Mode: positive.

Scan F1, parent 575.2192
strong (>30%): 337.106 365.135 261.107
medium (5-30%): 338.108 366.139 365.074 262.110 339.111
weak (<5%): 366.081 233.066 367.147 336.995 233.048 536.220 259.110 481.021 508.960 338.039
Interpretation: Tentative composition C31H36NaO9+. Estimated probability 0.60. Retention time: 4.1 min.
Peaks: 261.107 C13H18NaO4+; 233.066 C9H13O7+

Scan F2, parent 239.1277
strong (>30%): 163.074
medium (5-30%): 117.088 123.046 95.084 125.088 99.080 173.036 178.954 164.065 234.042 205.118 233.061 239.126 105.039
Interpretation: Ion C13H19O4+, likely [M+H]+ of C13H18O4; structure open. This scan alone may not settle the call. Estimated probability 0.93. Retention time: 4.1 min.
Candidates for C13H18O4 [M+H]+, with the chance of each: 0.30 1-(2-hydroxypropoxy)propan-2-yl benzoate, CC(O)COCC(C)OC(=O)c1ccccc1; 0.11 3-(3-hydroxypropoxy)propyl benzoate, O=C(OCCCOCCCO)c1ccccc1; 0.05 2-(2-hydroxypropoxy)propyl benzoate, CC(O)COC(C)COC(=O)c1ccccc1; 0.05 1-(1-hydroxypropan-2-yloxy)propan-2-yl benzoate, CC(CO)OCC(C)OC(=O)c1ccccc1; 0.03 2-(1-hydroxypropan-2-yloxy)propyl benzoate, CC(CO)OC(C)COC(=O)c1ccccc1; 0.46 none of these
Peaks: 239.126 C13H19O4+ (precursor); 163.074 C10H11O2+ (loss of C3H8O2); 123.046 C7H7O2+ (loss of C6H12O2); 99.080 C6H11O+ (loss of C7H8O3); 95.084 C7H11+ (loss of C6H8O4)

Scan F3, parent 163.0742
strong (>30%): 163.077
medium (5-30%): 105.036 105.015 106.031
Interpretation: Composition C10H11O2+; not identified further. This scan alone may not settle the call. Retention time: 4.2 min.

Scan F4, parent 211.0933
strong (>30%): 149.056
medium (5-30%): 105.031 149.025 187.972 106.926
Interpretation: Tentative composition C9H16NaO4+. Estimated probability 0.71. Retention time: 4.3 min.
Peaks: 149.056 C7H10NaO2+ (loss of C2H6O2); 105.031 C5H6NaO+ (loss of C4H10O3)

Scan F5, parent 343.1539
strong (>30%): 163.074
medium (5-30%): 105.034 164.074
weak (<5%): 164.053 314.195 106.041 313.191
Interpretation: Tentatively Di(propylene glycol) dibenzoate, CC(COCC(C)OC(=O)c1ccccc1)OC(=O)c1ccccc1 or a related isomer (C20H22O5, [M+H]+). This scan alone may not settle the call. Estimated probability 0.69. Retention time: 4.3 min.
Candidates for C20H22O5 [M+H]+, with the chance of each: 0.42 Di(propylene glycol) dibenzoate, CC(COCC(C)OC(=O)c1ccccc1)OC(=O)c1ccccc1; 0.08 3-(3-benzoyloxypropoxy)propyl benzoate, O=C(OCCCOCCCOC(=O)c1ccccc1)c1ccccc1; 0.06 2-(2-benzoyloxypropoxy)propyl benzoate, CC(COC(=O)c1ccccc1)OCC(C)OC(=O)c1ccccc1; 0.44 none of these
Peaks: 163.074 C10H11O2+ (loss of C10H12O3); 105.034 C7H5O+

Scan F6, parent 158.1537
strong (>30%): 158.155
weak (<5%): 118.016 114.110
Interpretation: Tentative composition C9H20NO+. This scan alone may not settle the call. Retention time: 4.4 min.

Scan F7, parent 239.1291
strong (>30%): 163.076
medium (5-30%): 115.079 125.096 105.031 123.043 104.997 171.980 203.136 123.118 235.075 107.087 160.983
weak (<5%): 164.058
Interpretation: Ion C13H19O4+, likely [M+H]+ of C13H18O4; structure open. This scan alone may not settle the call. Estimated probability 0.89. Retention time: 4.5 min.
Candidates for C13H18O4 [M+H]+, with the chance of each: 0.29 1-(2-hydroxypropoxy)propan-2-yl benzoate, CC(O)COCC(C)OC(=O)c1ccccc1; 0.10 3-(3-hydroxypropoxy)propyl benzoate, O=C(OCCCOCCCO)c1ccccc1; 0.05 2-(2-hydroxypropoxy)propyl benzoate, CC(O)COC(C)COC(=O)c1ccccc1; 0.05 1-(1-hydroxypropan-2-yloxy)propan-2-yl benzoate, CC(CO)OCC(C)OC(=O)c1ccccc1; 0.03 2-(1-hydroxypropan-2-yloxy)propyl benzoate, CC(CO)OC(C)COC(=O)c1ccccc1; 0.48 none of these
Peaks: 163.076 C10H11O2+ (loss of C3H8O2); 125.096 C8H13O+ (loss of C5H6O3); 123.118 C9H15+ (loss of C4H4O4); 123.043 C7H7O2+ (loss of C6H12O2); 107.087 C8H11+ (loss of C5H8O4)

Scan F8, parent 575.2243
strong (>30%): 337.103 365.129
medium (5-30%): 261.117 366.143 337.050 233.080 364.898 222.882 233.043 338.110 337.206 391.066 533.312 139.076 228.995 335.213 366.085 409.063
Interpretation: Ion C31H36NaO9+, likely [M+Na]+ of C31H36O9; structure open. This scan alone may not settle the call. Estimated probability 0.72. Retention time: 4.6 min.
Peaks: 337.103 C18H18NaO5+; 337.050 C13H14NaO9+; 228.995 C6H6NaO8+; 139.076 C8H11O2+

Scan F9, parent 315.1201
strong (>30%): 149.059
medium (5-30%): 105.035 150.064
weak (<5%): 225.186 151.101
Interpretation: [M+H]+ of C18H18O5, probably Diethylene glycol dibenzoate, O=C(OCCOCCOC(=O)c1ccccc1)c1ccccc1. This scan alone may not settle the call. Estimated probability 0.83. Retention time: 4.7 min.
Candidates for C18H18O5 [M+H]+, with the chance of each: 0.83 Diethylene glycol dibenzoate, O=C(OCCOCCOC(=O)c1ccccc1)c1ccccc1; 0.17 none of these
Peaks: 149.059 C9H9O2+ (loss of C9H10O3); 105.035 C7H5O+ benzoyl

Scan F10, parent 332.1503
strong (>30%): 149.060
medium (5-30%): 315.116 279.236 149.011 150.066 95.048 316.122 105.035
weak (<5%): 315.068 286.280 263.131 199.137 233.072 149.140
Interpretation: Ion C18H22NO5+, likely [M+NH4]+ of C18H18O5; structure open. Estimated probability 0.73. Retention time: 4.7 min.
Candidates for C18H18O5 [M+NH4]+, with the chance of each: 0.38 Diethylene glycol dibenzoate, O=C(OCCOCCOC(=O)c1ccccc1)c1ccccc1; 0.62 none of these
Peaks: 149.060 C9H9O2+ (loss of C9H13NO3); 105.035 C7H5O+; 95.048 C6H7O+

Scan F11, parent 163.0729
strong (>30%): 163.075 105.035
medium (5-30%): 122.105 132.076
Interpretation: Composition C10H11O2+; not identified further. This scan alone may not settle the call. Retention time: 4.8 min.

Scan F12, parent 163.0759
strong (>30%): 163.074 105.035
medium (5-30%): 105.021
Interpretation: Ion C10H11O2+, likely [M+H]+ of C10H10O2; structure open. This scan alone may not settle the call. Estimated probability 0.82. Retention time: 4.8 min.
Candidates for C10H10O2 [M+H]+, with the chance of each: 0.43 Benzoylacetone, CC(=O)CC(=O)c1ccccc1; 0.14 Allyl benzoate, C=CCOC(=O)c1ccccc1; 0.43 none of these
Peaks: 163.074 C10H11O2+ (precursor); 105.035 C7H5O+ (loss of C3H6O)

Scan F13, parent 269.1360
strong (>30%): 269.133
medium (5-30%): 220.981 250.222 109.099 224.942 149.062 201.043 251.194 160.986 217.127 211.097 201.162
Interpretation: Composition C12H22NaO5+; not identified further. This ion alone may not settle the call. Retention time: 4.8 min.

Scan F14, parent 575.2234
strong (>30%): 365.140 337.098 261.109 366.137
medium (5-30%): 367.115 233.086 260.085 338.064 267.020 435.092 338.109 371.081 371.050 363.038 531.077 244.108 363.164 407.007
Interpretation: Ion C31H36NaO9+, likely [M+Na]+ of C31H36O9; structure open. This scan alone may not settle the call. Estimated probability 0.71. Retention time: 5.0 min.
Peaks: 371.050 C20H12NaO6+

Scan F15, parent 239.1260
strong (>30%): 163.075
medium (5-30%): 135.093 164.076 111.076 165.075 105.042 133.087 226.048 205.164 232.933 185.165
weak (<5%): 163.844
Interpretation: Ion C13H19O4+, likely [M+H]+ of C13H18O4; structure open. Class: Benzene and substituted derivatives. This scan alone may not settle the call. Estimated probability 0.93. Retention time: 5.1 min.
Candidates for C13H18O4 [M+H]+, with the chance of each: 0.30 1-(2-hydroxypropoxy)propan-2-yl benzoate, CC(O)COCC(C)OC(=O)c1ccccc1; 0.11 3-(3-hydroxypropoxy)propyl benzoate, O=C(OCCCOCCCO)c1ccccc1; 0.05 2-(2-hydroxypropoxy)propyl benzoate, CC(O)COC(C)COC(=O)c1ccccc1; 0.05 1-(1-hydroxypropan-2-yloxy)propan-2-yl benzoate, CC(CO)OCC(C)OC(=O)c1ccccc1; 0.03 2-(1-hydroxypropan-2-yloxy)propyl benzoate, CC(CO)OC(C)COC(=O)c1ccccc1; 0.46 none of these
Peaks: 163.075 C10H11O2+ (loss of C3H8O2); 133.087 C6H13O3+ (loss of C7H6O)

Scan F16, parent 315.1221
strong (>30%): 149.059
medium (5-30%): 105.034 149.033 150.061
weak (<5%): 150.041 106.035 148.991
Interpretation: [M+H]+ of C18H18O5, probably Diethylene glycol dibenzoate, O=C(OCCOCCOC(=O)c1ccccc1)c1ccccc1. This scan alone may not settle the call. Estimated probability 0.87. Retention time: 5.2 min.
Candidates for C18H18O5 [M+H]+, with the chance of each: 0.87 Diethylene glycol dibenzoate, O=C(OCCOCCOC(=O)c1ccccc1)c1ccccc1; 0.13 none of these
Peaks: 149.059 C9H9O2+ (loss of C9H10O3); 105.034 C7H5O+ benzoyl

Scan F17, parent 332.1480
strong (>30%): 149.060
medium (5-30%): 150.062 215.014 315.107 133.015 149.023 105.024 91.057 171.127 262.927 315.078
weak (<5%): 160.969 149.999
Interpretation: Tentative composition C18H22NO5+. Estimated probability 0.61. Retention time: 5.3 min.
Peaks: 149.060 C9H9O2+ (loss of C9H13NO3); 149.023 C8H5O3+ (loss of C10H17NO2)

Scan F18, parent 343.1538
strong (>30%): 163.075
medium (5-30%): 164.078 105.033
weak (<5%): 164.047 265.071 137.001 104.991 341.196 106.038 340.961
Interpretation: [M+H]+ of C20H22O5, probably Di(propylene glycol) dibenzoate, CC(COCC(C)OC(=O)c1ccccc1)OC(=O)c1ccccc1. This scan alone may not settle the call. Estimated probability 0.77. Retention time: 5.4 min.
Candidates for C20H22O5 [M+H]+, with the chance of each: 0.77 Di(propylene glycol) dibenzoate, CC(COCC(C)OC(=O)c1ccccc1)OC(=O)c1ccccc1; 0.03 2-(2-benzoyloxypropoxy)propyl benzoate, CC(COC(=O)c1ccccc1)OCC(C)OC(=O)c1ccccc1; 0.20 none of these
Peaks: 163.075 C10H11O2+ (loss of C10H12O3); 105.033 C7H5O+ benzoyl

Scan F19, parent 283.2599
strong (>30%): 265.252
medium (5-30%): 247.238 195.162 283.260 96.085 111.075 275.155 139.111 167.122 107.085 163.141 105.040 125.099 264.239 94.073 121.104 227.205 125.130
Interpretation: Tentative composition C18H35O2+. Some main peaks are unassigned, so the spectrum may be mixed. Retention time: 5.4 min.

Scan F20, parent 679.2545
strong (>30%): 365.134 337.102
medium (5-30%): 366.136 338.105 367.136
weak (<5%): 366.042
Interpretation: Candidate ion formulas, none certain: C33H43O15+ (97% of fragment height); C28H43N2O17+ (100% of fragment height). Retention time: 5.5 min.

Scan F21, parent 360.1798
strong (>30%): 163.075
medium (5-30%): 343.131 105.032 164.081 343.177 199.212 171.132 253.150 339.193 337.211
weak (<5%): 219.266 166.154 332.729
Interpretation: Tentatively Di(propylene glycol) dibenzoate, CC(COCC(C)OC(=O)c1ccccc1)OC(=O)c1ccccc1 or a related isomer (C20H22O5, [M+NH4]+). This scan alone may not settle the call. Estimated probability 0.60. Retention time: 5.6 min.
Candidates for C20H22O5 [M+NH4]+, with the chance of each: 0.26 Di(propylene glycol) dibenzoate, CC(COCC(C)OC(=O)c1ccccc1)OC(=O)c1ccccc1; 0.09 2-(2-benzoyloxypropoxy)propyl benzoate, CC(COC(=O)c1ccccc1)OCC(C)OC(=O)c1ccccc1; 0.08 2-(1-benzoyloxypropan-2-yloxy)propyl benzoate, CC(COC(=O)c1ccccc1)OC(C)COC(=O)c1ccccc1; 0.06 3-(3-benzoyloxypropoxy)propyl benzoate, O=C(OCCCOCCCOC(=O)c1ccccc1)c1ccccc1; 0.51 none of these
Peaks: 163.075 C10H11O2+ (loss of C10H15NO3); 105.032 C7H5O+

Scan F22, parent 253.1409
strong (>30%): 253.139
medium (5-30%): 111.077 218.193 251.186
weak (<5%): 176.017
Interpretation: Composition C12H22NaO4+; not identified further. This ion alone may not settle the call. Retention time: 5.7 min.

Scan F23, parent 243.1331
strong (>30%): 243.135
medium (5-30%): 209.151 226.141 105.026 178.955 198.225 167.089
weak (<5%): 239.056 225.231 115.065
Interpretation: Tentative composition C14H20NaO2+. This ion alone may not settle the call. Retention time: 5.7 min.

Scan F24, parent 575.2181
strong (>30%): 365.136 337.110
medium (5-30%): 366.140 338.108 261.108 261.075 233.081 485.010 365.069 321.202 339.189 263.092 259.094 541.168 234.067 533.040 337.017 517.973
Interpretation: Ion C31H36NaO9+, likely [M+Na]+ of C31H36O9; structure open. Estimated probability 0.76. Retention time: 5.7 min.
Peaks: 365.069 C20H13O7+; 339.189 C20H28NaO3+; 337.110 C20H17O5+; 263.092 C14H15O5+; 261.108 C13H18NaO4+

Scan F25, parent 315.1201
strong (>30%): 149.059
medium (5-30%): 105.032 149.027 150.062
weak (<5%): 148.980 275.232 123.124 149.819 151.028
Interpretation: [M+H]+ of C18H18O5, probably Diethylene glycol dibenzoate, O=C(OCCOCCOC(=O)c1ccccc1)c1ccccc1. This scan alone may not settle the call. Estimated probability 0.86. Retention time: 5.8 min.
Candidates for C18H18O5 [M+H]+, with the chance of each: 0.86 Diethylene glycol dibenzoate, O=C(OCCOCCOC(=O)c1ccccc1)c1ccccc1; 0.14 none of these
Peaks: 149.059 C9H9O2+ (loss of C9H10O3); 105.032 C7H5O+ benzoyl

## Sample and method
MS platform: maXis
Sample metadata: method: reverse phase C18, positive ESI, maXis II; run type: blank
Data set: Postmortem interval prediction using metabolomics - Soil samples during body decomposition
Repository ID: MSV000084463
